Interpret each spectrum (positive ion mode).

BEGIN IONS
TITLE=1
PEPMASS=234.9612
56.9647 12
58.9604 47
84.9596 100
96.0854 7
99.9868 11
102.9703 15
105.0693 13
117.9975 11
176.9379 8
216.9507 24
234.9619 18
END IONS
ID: Likely inorganic or metal-containing ion.

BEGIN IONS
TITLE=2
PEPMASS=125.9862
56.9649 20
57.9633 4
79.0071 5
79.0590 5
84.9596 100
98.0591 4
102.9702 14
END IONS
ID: Likely calcium adduct ion: CaC3H4NO2+.

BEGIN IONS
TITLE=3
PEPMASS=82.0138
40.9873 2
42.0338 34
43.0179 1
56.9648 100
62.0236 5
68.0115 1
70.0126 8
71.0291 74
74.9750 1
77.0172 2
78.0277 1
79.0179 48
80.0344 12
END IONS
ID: Not annotated.

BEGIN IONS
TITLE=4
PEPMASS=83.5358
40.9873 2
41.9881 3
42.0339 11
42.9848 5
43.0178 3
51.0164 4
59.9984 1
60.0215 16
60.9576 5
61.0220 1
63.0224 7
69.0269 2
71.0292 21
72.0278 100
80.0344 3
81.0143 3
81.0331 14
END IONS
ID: Not annotated.

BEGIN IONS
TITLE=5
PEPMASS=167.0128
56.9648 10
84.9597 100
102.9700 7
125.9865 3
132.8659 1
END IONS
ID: Likely inorganic or metal-containing ion.

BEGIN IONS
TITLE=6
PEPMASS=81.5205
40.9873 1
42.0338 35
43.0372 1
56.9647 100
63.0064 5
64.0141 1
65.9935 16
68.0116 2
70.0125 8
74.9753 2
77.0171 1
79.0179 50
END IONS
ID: No annotation.

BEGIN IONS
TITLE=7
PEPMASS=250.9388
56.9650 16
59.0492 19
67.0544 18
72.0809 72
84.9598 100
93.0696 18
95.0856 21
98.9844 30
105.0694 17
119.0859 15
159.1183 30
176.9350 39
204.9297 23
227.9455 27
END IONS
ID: Not annotated.

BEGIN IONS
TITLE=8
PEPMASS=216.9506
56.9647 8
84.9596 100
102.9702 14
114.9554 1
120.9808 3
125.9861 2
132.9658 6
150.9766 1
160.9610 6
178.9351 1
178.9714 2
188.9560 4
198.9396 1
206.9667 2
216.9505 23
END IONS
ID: Likely inorganic or metal-containing ion.

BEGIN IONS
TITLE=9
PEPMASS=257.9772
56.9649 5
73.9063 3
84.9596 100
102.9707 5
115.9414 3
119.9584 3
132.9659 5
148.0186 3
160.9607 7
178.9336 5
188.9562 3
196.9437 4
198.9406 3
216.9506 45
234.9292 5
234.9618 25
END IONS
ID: Likely inorganic or metal-containing ion.

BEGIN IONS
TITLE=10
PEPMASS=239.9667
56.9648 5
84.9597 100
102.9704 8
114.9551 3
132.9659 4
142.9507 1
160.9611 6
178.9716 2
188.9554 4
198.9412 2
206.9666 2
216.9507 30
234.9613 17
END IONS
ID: Likely inorganic or metal-containing ion.

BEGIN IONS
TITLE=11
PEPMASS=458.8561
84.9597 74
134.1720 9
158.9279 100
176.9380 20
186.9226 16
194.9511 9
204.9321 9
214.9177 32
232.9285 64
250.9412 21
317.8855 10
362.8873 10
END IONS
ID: Likely inorganic or metal-containing ion.

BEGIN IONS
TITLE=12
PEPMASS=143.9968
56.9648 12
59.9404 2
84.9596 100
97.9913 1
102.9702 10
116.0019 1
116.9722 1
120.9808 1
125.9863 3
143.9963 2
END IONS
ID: Likely calcium adduct ion: CaC4H5N2Na+.

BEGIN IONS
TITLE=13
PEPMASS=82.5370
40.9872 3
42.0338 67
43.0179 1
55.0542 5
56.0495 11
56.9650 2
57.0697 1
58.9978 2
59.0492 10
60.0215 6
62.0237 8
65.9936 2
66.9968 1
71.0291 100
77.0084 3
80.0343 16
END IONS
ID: No confident match or formula.

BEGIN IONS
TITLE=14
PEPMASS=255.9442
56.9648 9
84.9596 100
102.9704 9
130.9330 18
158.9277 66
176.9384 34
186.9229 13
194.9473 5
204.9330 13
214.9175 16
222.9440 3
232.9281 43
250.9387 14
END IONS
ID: Likely inorganic or metal-containing ion.

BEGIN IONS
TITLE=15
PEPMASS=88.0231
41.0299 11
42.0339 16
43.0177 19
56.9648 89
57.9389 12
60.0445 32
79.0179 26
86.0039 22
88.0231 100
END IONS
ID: Small ions: 42.0339 C2H4N+.
